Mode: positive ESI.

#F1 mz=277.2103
(93.0696 100)[C7H9+] (107.0847 46) (79.0539 46)[C6H7+] (121.1018 27)[C9H13+] (81.0688 25) (91.0541 24)[C7H7+] (135.1157 23) (95.0862 21)[C7H11+] (133.0984 17) (67.0551 16)[C5H7+] (105.0694 15)[C8H9+] (109.1008 12)[C8H13+] (69.0687 10)[C5H9+] (119.0834 8) (83.0843 7)[C6H11+] (108.0853 7) (71.0472 6)[C4H7O+] (147.1186 6)
Best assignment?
Ion formula probably C16H30NaO2+. A better scan would help confirm this. Estimated probability 0.59. Elutes at 14.8 min.

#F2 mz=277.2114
(93.0705 100)[C7H9+] (79.0532 86) (121.1006 47)[C9H13+] (107.0861 41)[C8H11+] (91.0541 32)[C7H7+] (135.1177 27)[C10H15+] (81.0697 26)[C6H9+] (105.0687 25) (95.0856 21)[C7H11+] (133.1000 19) (67.0530 16) (109.0997 13) (77.0397 12)[C6H5+] (123.0782 11)[C6H12NaO+] (149.1295 11) (69.0692 10)[C5H9+] (119.0839 9) (112.8975 7)
Identity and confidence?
Ion formula probably C16H30NaO2+. A better scan would help confirm this. Estimated probability 0.64. Elutes at 14.8 min.

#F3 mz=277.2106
(93.0697 100)[C7H9+] (79.0531 50) (107.0858 31)[C8H11+] (121.1012 30)[C9H13+] (91.0533 25) (135.1170 24)[C10H15+] (67.0530 21) (95.0865 16)[C7H11+] (81.0699 14)[C6H9+] (109.0999 12) (105.0694 11)[C8H9+] (69.0693 9)[C5H9+] (119.0860 8)[C9H11+] (94.0738 8) (149.1303 8) (77.0381 7)[C6H5+] (80.0576 5) (133.1018 5)[C10H13+]
What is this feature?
Ion formula probably C16H30NaO2+. A better scan would help confirm this. Estimated probability 0.64. Elutes at 14.8 min.

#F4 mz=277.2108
(93.0700 100)[C7H9+] (79.0536 72) (107.0850 46)[C8H11+] (135.1173 35)[C10H15+] (121.1010 32)[C9H13+] (95.0853 23)[C7H11+] (81.0687 22) (91.0558 21)[C7H7+] (67.0545 18)[C5H7+] (77.0376 16) (83.0836 12)[C6H11+] (133.1009 11)[C10H13+] (105.0696 11)[C8H9+] (69.0688 10)[C5H9+] (109.1014 10)[C8H13+] (119.0854 8)[C9H11+] (108.0902 6) (94.0762 5)
What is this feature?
Ion formula probably C16H30NaO2+. A better scan would help confirm this. Estimated probability 0.67. Elutes at 14.8 min.

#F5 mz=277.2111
(93.0699 100)[C7H9+] (79.0540 73)[C6H7+] (107.0858 45)[C8H11+] (121.1011 37)[C9H13+] (81.0697 29)[C6H9+] (91.0549 27)[C7H7+] (95.0863 23)[C7H11+] (135.1174 21)[C10H15+] (67.0543 13)[C5H7+] (119.0846 12) (77.0383 11)[C6H5+] (69.0692 11)[C5H9+] (149.1355 10) (105.0716 10)[C8H9+] (109.1031 9) (133.1049 8) (94.0736 8) (83.0867 7)[C6H11+]
Annotation?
Ion formula probably C16H30NaO2+. A better scan would help confirm this. Estimated probability 0.67. Elutes at 14.8 min.

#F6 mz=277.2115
(93.0700 100)[C7H9+] (79.0539 68)[C6H7+] (107.0855 36)[C8H11+] (91.0541 29)[C7H7+] (81.0695 21)[C6H9+] (135.1173 19)[C10H15+] (121.1020 19)[C9H13+] (95.0847 16) (119.0845 14) (67.0535 12) (109.1007 11)[C8H13+] (77.0391 11)[C6H5+] (105.0687 10) (133.1015 8)[C10H13+] (69.0702 7)[C5H9+] (94.0739 7) (80.0558 6) (83.0890 4)
Which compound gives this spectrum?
Ion formula probably C16H30NaO2+. A better scan would help confirm this. Estimated probability 0.68. Elutes at 14.8 min.

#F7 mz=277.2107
(93.0701 100)[C7H9+] (79.0533 63) (121.1009 29)[C9H13+] (135.1181 28)[C10H15+] (91.0537 26)[C7H7+] (81.0695 25)[C6H9+] (107.0851 24)[C8H11+] (95.0844 22) (67.0538 16)[C5H7+] (77.0389 13)[C6H5+] (109.1023 13)[C8H13+] (105.0705 10)[C8H9+] (69.0675 9) (147.1227 8) (119.0837 8) (108.0882 6) (94.0732 5) (149.1308 5)
Which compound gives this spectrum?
Ion formula probably C16H30NaO2+. A better scan would help confirm this. Estimated probability 0.68. Elutes at 14.8 min.

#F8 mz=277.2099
(93.0699 100)[C7H9+] (79.0539 62)[C6H7+] (91.0541 41)[C7H7+] (121.1001 41) (107.0859 33)[C8H11+] (95.0852 28)[C7H11+] (67.0560 25)[C5H7+] (81.0707 21)[C6H9+] (77.0366 17) (135.1181 15)[C10H15+] (105.0717 15)[C8H9+] (133.0995 14) (80.0570 11) (149.1344 9) (83.0871 8)[C6H11+] (119.0888 8) (109.0996 7) (108.0893 7)
What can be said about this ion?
Ion formula probably C16H30NaO2+. A better scan would help confirm this. Estimated probability 0.53. Elutes at 14.9 min.

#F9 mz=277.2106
(93.0702 100)[C7H9+] (79.0541 72)[C6H7+] (107.0866 40)[C8H11+] (91.0531 31) (121.1008 30)[C9H13+] (67.0543 23)[C5H7+] (95.0858 23)[C7H11+] (81.0699 23)[C6H9+] (135.1171 19)[C10H15+] (77.0393 16)[C6H5+] (105.0696 13)[C8H9+] (109.1008 12)[C8H13+] (149.1325 11)[C11H17+] (69.0685 9)[C5H9+] (83.0846 8)[C6H11+] (119.0858 7)[C9H11+] (97.0992 7)[C7H13+] (80.0575 6)
Which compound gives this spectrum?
Ion formula probably C16H30NaO2+. A better scan would help confirm this. Estimated probability 0.52. Elutes at 14.9 min.

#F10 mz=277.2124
(93.0700 100)[C7H9+] (79.0541 70)[C6H7+] (107.0845 49)[C8H11+] (121.1015 35)[C9H13+] (91.0548 31)[C7H7+] (135.1175 28)[C10H15+] (81.0694 27)[C6H9+] (67.0538 20)[C5H7+] (95.0847 14)[C7H11+] (77.0394 14)[C6H5+] (133.1006 12)[C10H13+] (109.1004 11)[C8H13+] (119.0869 10)[C9H11+] (69.0695 10)[C5H9+] (105.0712 8)[C8H9+] (94.0719 8) (80.0580 7) (122.1047 7)
What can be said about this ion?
Ion formula probably C18H29O2+. A better scan would help confirm this. Estimated probability 0.62. Elutes at 14.9 min.

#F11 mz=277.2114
(93.0697 100)[C7H9+] (79.0535 66) (121.1000 41) (91.0544 39)[C7H7+] (107.0865 35)[C8H11+] (135.1164 27)[C10H15+] (81.0697 27)[C6H9+] (67.0529 22) (77.0369 17) (95.0838 16) (105.0701 10)[C8H9+] (69.0694 10)[C5H9+] (109.1017 10)[C8H13+] (133.0991 9) (94.0724 9) (80.0571 7) (119.0846 7) (108.0891 7)
What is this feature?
Ion formula probably C16H30NaO2+. A better scan would help confirm this. Estimated probability 0.56. Elutes at 14.9 min.

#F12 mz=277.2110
(93.0698 100)[C7H9+] (79.0536 85) (107.0853 39)[C8H11+] (121.1015 34)[C9H13+] (91.0531 32) (135.1168 29)[C10H15+] (81.0693 26) (95.0854 20)[C7H11+] (67.0543 17)[C5H7+] (105.0697 15)[C8H9+] (77.0361 14) (69.0706 11)[C5H9+] (94.0736 10) (133.1026 8)[C10H13+] (109.0993 8) (65.0391 6)[C5H5+] (119.0880 6) (108.0902 5)
Best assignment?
Ion formula probably C16H30NaO2+. A better scan would help confirm this. Estimated probability 0.57. Elutes at 14.9 min.

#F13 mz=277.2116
(93.0698 100)[C7H9+] (79.0534 68) (121.0999 39) (107.0850 38)[C8H11+] (81.0693 29)[C6H9+] (67.0540 27)[C5H7+] (91.0532 26) (95.0838 24) (135.1154 21) (77.0390 15)[C6H5+] (69.0703 14)[C5H9+] (105.0690 12) (94.0749 11) (83.0831 10) (107.1114 10) (119.0858 10)[C9H11+] (133.1034 8) (149.1325 7)[C11H17+]
What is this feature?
Ion formula probably C16H30NaO2+. A better scan would help confirm this. Estimated probability 0.60. Elutes at 15.0 min.

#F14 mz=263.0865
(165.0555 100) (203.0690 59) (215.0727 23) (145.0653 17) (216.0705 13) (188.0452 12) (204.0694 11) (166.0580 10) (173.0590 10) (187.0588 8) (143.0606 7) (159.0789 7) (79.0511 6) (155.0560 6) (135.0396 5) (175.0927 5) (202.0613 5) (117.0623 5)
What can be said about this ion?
Reads as calcium adduct ion (CaC12H17NO3+). Estimated probability 0.52. Elutes at 15.2 min.

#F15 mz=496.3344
(104.1070 100)[C5H14NO+] (184.0743 100) (496.3364 37)[C24H51NO7P+ precursor] (185.0760 12) (478.3163 9) (112.0803 6) (86.0939 5) (173.1416 5)
Which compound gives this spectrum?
The ion is C24H51NO7P+. Likely class: Glycerophospholipids. A better scan would help confirm this. Estimated probability 0.97. Elutes at 16.2 min.

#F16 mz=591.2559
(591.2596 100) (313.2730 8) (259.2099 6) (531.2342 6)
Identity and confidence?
Ion formula probably C32H40NaO9+. Elutes at 21.0 min.

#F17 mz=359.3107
(71.0845 100)[C5H11+] (85.1006 96)[C6H13+] (95.0853 82)[C7H11+] (109.1014 52)[C8H13+] (81.0690 51)[C6H9+] (97.1006 43)[C7H13+] (83.0852 41)[C6H11+] (111.1175 33)[C8H15+] (69.0704 23)[C5H9+] (67.0543 20)[C5H7+] (267.2735 16) (137.1302 15) (123.1174 15)[C9H15+] (341.3147 13) (285.2797 11)[C18H37O2+] (113.1292 9) (96.0894 8) (57.0691 8)[C4H9+]
Which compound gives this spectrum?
Ion formula probably C21H43O4+. A better scan would help confirm this. Estimated probability 0.54. Elutes at 22.1 min.

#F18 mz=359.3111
(71.0844 100)[C5H11+] (95.0848 90)[C7H11+] (85.1012 84)[C6H13+] (83.0844 67)[C6H11+] (81.0700 58)[C6H9+] (109.1013 42)[C8H13+] (97.1007 41)[C7H13+] (67.0538 33)[C5H7+] (267.2679 28)[C18H35O+] (99.1149 25)[C7H15+] (341.3101 20) (123.1169 20)[C9H15+] (72.0916 18) (111.1129 18) (69.0689 14)[C5H9+] (137.1319 11)[C10H17+] (341.3617 11) (113.1289 10)
What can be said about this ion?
Tentatively the lipid MG 18:0 (C21H42O4, [M+H]+). A better scan would help confirm this. Estimated probability 0.59. Elutes at 22.1 min.

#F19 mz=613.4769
(613.4791 100)[C39H65O5+ precursor] (335.2582 17)[C21H35O3+] (337.2675 14) (121.0993 10)[C9H13+] (596.4888 8) (109.1019 7)[C8H13+] (163.1462 6)[C12H19+] (241.1871 6) (336.2639 6) (595.4728 5)[C39H63O4+] (191.1915 5) (261.2205 5)[C18H29O+]
What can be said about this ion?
Ion formula probably C39H65O5+. Elutes at 23.4 min.

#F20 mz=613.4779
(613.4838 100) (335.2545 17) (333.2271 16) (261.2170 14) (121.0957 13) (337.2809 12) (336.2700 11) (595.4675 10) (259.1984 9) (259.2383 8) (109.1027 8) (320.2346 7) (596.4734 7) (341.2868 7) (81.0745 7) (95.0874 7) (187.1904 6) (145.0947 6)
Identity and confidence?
The ion is C39H65O5+. A better scan would help confirm this. Elutes at 23.5 min.

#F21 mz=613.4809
(613.4823 100)[C39H65O5+ precursor] (335.2605 22)[C21H35O3+] (259.2039 19)[C18H27O+] (261.2252 11) (596.4706 10) (109.1007 9)[C8H13+] (337.2734 8)[C21H37O3+] (595.4780 8)[C39H63O4+] (135.1161 7)[C10H15+] (95.0860 7)[C7H11+] (333.2441 6)[C21H33O3+] (121.1008 6)[C9H13+] (309.2419 5)[C19H33O3+] (81.0686 5)[C6H9+] (595.5881 5) (137.1643 4) (262.2211 4) (147.1577 4)
Identity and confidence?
Ion formula probably C39H65O5+. Elutes at 23.5 min.

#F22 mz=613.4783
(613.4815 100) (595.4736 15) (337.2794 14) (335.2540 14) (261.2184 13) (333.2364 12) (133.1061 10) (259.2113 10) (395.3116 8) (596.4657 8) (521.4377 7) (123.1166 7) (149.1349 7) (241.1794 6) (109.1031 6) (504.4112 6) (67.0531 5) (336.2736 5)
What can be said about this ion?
Ion formula probably C39H65O5+. Elutes at 23.5 min.

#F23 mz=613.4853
(613.4813 100)[C39H65O5+ precursor] (335.2595 20)[C21H35O3+] (261.2276 11) (259.1987 9) (337.2756 9)[C21H37O3+] (595.4672 9)[C39H63O4+] (333.2411 8)[C21H33O3+] (161.1326 6)[C12H17+] (147.1110 6) (336.2566 6) (489.3578 5)[C30H49O5+] (263.2599 5) (521.4637 5) (596.4787 5) (235.2415 5)[C17H31+] (187.1436 5) (145.0982 4) (109.1016 4)[C8H13+]
Annotation?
Ion C39H65O5+, likely [M+H]+ of C39H64O5; structure open. Estimated probability 0.74. Elutes at 23.5 min.

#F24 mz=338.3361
(83.0845 100)[C6H11+] (97.1007 75)[C7H13+] (69.0691 74)[C5H9+] (95.0842 37)[C7H11+] (114.0914 33)[C6H12NO+] (81.0687 32)[C6H9+] (71.0842 31)[C5H11+] (111.1159 29)[C8H15+] (128.1045 28) (135.1183 27)[C10H15+] (100.0763 26)[C5H10NO+] (149.1319 24)[C11H17+] (121.1005 20)[C9H13+] (109.1023 19)[C8H13+] (85.0995 17)[C6H13+] (338.3403 14)[C22H44NO+ precursor] (125.0945 13)[C8H13O+] (142.1227 13)[C8H16NO+]
Annotation?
Ion formula probably C22H44NO+. Estimated probability 0.80. Elutes at 23.7 min.

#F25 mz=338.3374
(83.0836 100)[C6H11+] (97.0999 72)[C7H13+] (69.0687 72)[C5H9+] (71.0842 47)[C5H11+] (95.0860 39)[C7H11+] (111.1181 39)[C8H15+] (97.0626 34) (135.1142 33) (121.1017 32)[C9H13+] (111.0824 31) (100.0771 31)[C5H10NO+] (109.1007 30)[C8H13+] (85.0993 28)[C6H13+] (114.0920 26)[C6H12NO+] (93.0688 26)[C7H9+] (338.3407 25)[C22H44NO+ precursor] (128.1034 23) (81.0696 22)[C6H9+]
What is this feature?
Ion formula probably C22H44NO+. Estimated probability 0.80. Elutes at 23.8 min.

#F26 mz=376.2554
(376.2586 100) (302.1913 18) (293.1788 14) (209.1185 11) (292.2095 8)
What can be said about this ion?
Ion formula probably C21H34N3O3+. A better scan would help confirm this. Elutes at 23.8 min.

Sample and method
Source: Leucophyllum zygophyllum
MS platform: micrOTOF-Q II
Setting: non-Australian
Phylogenetic clade: o
Material: leaf extract
Data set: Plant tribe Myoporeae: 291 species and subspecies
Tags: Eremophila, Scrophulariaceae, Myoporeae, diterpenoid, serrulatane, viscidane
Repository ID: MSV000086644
